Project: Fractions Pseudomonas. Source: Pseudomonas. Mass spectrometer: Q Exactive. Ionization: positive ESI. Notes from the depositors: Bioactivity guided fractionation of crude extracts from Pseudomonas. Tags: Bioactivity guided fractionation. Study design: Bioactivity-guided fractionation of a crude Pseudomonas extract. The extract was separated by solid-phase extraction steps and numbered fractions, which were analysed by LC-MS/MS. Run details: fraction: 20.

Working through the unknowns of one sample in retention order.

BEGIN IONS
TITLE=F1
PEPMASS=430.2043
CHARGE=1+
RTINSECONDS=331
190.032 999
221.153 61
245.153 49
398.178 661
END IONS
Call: Neutral losses: CH4O to 398.178. Formula candidates: C24H32NO4S+ 0.81. The first would be C24H31NO4S as [M+H]+. Under C24H32NO4S+: main product ions: 398.178 C23H28NO3S+, 245.153 C16H21O2+, 221.153 C14H21O2+, 190.032 C10H8NOS+.

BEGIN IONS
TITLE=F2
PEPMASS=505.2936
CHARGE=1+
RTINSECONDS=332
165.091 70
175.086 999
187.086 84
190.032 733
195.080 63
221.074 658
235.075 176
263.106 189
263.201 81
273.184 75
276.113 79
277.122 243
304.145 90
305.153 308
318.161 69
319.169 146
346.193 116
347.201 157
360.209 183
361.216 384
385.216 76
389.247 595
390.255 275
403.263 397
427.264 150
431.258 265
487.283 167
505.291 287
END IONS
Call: Neutral losses: H2O to 487.283. Formula candidates: C24H45N2O7S+ 0.21.

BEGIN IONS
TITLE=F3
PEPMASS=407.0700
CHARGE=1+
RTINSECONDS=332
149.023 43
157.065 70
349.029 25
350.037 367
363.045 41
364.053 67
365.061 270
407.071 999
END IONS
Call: Neutral losses: C2H2O to 365.061. Formula candidates: C21H15N2O5S+ 0.37.

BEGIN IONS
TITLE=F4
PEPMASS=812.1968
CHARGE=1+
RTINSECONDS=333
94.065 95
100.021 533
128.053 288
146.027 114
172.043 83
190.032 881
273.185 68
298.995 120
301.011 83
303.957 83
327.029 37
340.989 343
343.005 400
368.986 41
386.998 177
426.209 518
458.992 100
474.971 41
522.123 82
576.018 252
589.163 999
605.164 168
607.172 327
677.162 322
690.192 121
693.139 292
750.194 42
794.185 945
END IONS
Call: Neutral losses: H2O to 794.185. Small ions: 94.065 C6H8N+.

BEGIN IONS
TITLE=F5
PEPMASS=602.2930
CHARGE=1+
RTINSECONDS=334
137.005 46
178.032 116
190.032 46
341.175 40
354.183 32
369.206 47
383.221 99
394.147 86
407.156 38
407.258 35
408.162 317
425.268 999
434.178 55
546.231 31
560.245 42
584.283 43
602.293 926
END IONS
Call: Formula candidates: C30H45NNaO10+ 0.21.

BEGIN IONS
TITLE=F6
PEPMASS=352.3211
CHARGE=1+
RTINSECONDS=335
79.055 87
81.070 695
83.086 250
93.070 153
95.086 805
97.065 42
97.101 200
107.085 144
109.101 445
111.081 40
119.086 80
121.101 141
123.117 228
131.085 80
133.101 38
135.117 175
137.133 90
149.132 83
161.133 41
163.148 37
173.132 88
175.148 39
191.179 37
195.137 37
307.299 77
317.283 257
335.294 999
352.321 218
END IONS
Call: Ion C22H42NO2+, likely [M+NH4]+ of C22H38O2; structure open. Confidence 0.77.
Annotated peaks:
  79.055 C6H7+
  81.070 C6H9+
  83.086 C6H11+
  93.070 C7H9+
  95.086 C7H11+
  97.065 C6H9O+
  97.101 C7H13+
  107.085 C8H11+
  109.101 C8H13+
  111.081 C7H11O+
  119.086 C9H11+
  121.101 C9H13+
  123.117 C9H15+
  131.085 C10H11+
  135.117 C10H15+
  137.133 C10H17+
  149.132 C11H17+
  161.133 C12H17+ (loss of C10H25NO2)
  173.132 C13H17+ (loss of C9H25NO2)
  307.299 C21H39O+ (loss of CH3NO)
  317.283 C22H37O+ (loss of H2O + NH3)
  335.294 C22H39O2+ (loss of NH3)
  352.321 C22H42NO2+ precursor

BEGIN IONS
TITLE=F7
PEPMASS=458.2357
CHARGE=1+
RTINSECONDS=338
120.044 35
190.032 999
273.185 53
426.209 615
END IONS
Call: Neutral losses: CH4O to 426.209. Formula candidates: C26H36NO4S+ 0.86. The first would be C26H35NO4S as [M+H]+. Under C26H36NO4S+: main product ions: 426.209 C25H32NO3S+, 273.185 C18H25O2+, 190.032 C10H8NOS+.

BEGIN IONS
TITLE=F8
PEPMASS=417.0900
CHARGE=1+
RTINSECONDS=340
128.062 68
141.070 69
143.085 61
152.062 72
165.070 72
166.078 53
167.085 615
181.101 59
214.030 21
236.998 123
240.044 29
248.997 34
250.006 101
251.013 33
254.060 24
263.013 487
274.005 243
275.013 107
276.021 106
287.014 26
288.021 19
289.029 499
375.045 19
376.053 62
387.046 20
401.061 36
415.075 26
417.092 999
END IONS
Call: Tentative composition C25H19Cl2N2+. Confidence 0.65.
Annotated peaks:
  128.062 C10H8+•
  141.070 C11H9+
  143.085 C11H11+
  152.062 C12H8+•
  165.070 C13H9+
  167.085 C13H11+
  181.101 C14H13+
  236.998 C11H7Cl2N2+ (loss of C14H12)
  248.997 C12H7Cl2N2+ (loss of C13H12)
  250.006 C12H8Cl2N2+•
  251.013 C12H9Cl2N2+ (loss of C13H10)
  263.013 C13H9Cl2N2+ (loss of C12H10)
  274.005 C14H8Cl2N2+•
  275.013 C14H9Cl2N2+ (loss of C11H10)
  276.021 C14H10Cl2N2+•
  287.014 C15H9Cl2N2+ (loss of C10H10)
  289.029 C15H11Cl2N2+ (loss of C10H8)
  376.053 C22H14Cl2N2+•
  401.061 C24H15Cl2N2+ (loss of CH4)
  417.092 C25H19Cl2N2+ precursor

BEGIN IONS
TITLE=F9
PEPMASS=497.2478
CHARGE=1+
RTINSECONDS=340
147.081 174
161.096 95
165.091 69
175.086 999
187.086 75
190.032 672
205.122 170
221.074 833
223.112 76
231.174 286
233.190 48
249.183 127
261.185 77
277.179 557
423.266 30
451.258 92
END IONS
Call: Formula candidates: C28H37N2O4S+ 0.11.

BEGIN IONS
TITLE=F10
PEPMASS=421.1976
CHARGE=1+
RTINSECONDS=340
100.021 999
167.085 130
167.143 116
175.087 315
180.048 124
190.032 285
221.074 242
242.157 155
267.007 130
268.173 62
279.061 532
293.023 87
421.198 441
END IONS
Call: Tentative composition C22H33N2O2S2+. Confidence 0.69.
Annotated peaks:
  100.021 C4H6NS+
  167.143 C11H19O+
  175.087 C10H11N2O+
  180.048 C9H10NOS+
  190.032 C10H8NOS+
  221.074 C11H13N2OS+
  242.157 C13H24NOS+ (loss of C9H9NOS)
  268.173 C15H26NOS+ (loss of C7H7NOS)
  279.061 C13H15N2OS2+ (loss of C9H18O)
  421.198 C22H33N2O2S2+ precursor

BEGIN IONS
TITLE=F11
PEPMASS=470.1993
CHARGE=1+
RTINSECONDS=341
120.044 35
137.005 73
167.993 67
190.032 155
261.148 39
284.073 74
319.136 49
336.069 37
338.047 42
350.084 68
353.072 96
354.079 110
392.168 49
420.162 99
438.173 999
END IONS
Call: Neutral losses: CH4O to 438.173. Formula candidates: C26H32NO5S+ 0.42.

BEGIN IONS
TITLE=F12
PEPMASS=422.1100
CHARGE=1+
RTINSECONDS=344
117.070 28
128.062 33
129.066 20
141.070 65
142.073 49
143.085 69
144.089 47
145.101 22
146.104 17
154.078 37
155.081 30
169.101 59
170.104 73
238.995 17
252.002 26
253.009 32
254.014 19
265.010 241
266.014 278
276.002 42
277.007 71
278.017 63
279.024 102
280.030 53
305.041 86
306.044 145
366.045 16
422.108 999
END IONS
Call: Small ions: 169.101 C13H13+, 145.101 C11H13+, 143.085 C11H11+, 141.070 C11H9+, 129.066 C5H9N2O2+, 117.070 C9H9+.

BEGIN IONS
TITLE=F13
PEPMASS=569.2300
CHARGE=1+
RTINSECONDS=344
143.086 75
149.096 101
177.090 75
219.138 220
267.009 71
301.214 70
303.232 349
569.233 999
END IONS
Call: Small ions: 143.086 C11H11+. Formula candidates: C31H38O8P+ 0.18; C20H41O18+ 0.17; C21H37N4O14+ 0.13.

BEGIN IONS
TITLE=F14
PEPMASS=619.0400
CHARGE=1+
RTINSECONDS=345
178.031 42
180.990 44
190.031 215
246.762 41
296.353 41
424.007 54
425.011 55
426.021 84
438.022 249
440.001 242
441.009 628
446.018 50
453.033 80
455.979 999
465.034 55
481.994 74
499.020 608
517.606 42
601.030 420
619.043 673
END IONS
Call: Neutral losses: H2O to 601.030. Formula candidates: C26H21O14P2+ 0.37.

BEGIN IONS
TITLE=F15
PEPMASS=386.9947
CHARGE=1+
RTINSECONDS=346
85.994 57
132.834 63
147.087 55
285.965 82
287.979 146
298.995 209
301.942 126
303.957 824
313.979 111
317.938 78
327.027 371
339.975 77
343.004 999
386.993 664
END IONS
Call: Neutral losses: CO2 to 343.004. Formula candidates: C13H11N2O8S2+ 0.76. The first would be C13H10N2O8S2 as [M+H]+. Under C13H11N2O8S2+: peaks explained: 343.004 C12H11N2O6S2+, 327.027 C12H11N2O7S+, 313.979 C11H8NO6S2+, 303.957 C9H6NO7S2+, 287.979 C9H6NO8S+.

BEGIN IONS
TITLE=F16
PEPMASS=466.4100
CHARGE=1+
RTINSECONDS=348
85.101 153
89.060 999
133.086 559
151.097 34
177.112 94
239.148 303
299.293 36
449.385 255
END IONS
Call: Tentatively CCCCCCCCCCCCCCCOCCOCCOCCOCCOCCO or a related isomer (C25H52O6, [M+NH4]+). Likely class: Organooxygen compounds. Confidence 0.53.
Candidates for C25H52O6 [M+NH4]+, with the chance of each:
  0.53 CCCCCCCCCCCCCCCOCCOCCOCCOCCOCCO
  0.47 not listed
Annotated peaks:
  85.101 C6H13+
  239.148 C10H23O6+
  449.385 C25H53O6+ (loss of NH3)

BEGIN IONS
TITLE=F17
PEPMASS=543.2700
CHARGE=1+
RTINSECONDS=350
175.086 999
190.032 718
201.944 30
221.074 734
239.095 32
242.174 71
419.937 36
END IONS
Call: Formula candidates: C21H43N4O10S+ 0.17.

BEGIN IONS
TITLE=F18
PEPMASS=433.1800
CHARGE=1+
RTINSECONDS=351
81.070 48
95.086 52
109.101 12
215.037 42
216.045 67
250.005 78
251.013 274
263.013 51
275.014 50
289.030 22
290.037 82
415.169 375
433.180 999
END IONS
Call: Tentative composition C23H25N6OS+. Confidence 0.51.
Annotated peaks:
  81.070 C6H9+
  95.086 C7H11+
  415.169 C23H23N6S+ (loss of H2O)
  433.180 C23H25N6OS+ precursor

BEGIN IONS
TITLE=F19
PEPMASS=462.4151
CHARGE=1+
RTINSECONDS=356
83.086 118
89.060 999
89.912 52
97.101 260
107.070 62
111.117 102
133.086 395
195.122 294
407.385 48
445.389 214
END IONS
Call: Tentatively 2-[2-[2-(2-octadec-9-enoxyethoxy)ethoxy]ethoxy]ethanol, CCCCCCCCC=CCCCCCCCCOCCOCCOCCOCCO or a related isomer (C26H52O5, [M+NH4]+). Likely class: Organooxygen compounds. Confidence 0.62.
Candidates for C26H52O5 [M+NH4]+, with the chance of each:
  0.62 2-[2-[2-(2-octadec-9-enoxyethoxy)ethoxy]ethoxy]ethanol, CCCCCCCCC=CCCCCCCCCOCCOCCOCCOCCO
  0.38 not listed
Annotated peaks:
  83.086 C6H11+
  97.101 C7H13+
  107.070 C4H11O3+
  111.117 C8H15+
  195.122 C8H19O5+
  445.389 C26H53O5+ (loss of NH3)
